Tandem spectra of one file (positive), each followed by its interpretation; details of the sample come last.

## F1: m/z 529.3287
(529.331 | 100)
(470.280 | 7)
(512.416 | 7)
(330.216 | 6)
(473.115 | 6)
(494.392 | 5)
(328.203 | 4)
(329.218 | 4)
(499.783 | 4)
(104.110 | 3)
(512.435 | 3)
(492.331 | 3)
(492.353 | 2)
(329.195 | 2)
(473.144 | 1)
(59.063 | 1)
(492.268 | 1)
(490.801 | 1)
No confident formula. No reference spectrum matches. RT = 2.0 min

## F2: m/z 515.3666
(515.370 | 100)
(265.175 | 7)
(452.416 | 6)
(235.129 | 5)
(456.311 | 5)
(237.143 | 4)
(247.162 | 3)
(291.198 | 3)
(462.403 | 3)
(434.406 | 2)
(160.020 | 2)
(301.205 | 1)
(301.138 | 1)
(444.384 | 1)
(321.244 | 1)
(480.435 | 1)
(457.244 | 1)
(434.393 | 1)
No confident formula. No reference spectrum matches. RT = 2.1 min

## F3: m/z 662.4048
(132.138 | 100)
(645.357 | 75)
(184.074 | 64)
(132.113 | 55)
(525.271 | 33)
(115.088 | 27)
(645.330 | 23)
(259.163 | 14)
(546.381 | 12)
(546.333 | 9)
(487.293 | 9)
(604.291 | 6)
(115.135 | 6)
Fragments with one fitting formula: 132.138 C7H18NO+, 132.113 C5H14N3O+. No confident formula. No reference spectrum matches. RT = 2.2 min

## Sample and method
This injection: run type: pooled QC; method: positive mode QTOF
Study: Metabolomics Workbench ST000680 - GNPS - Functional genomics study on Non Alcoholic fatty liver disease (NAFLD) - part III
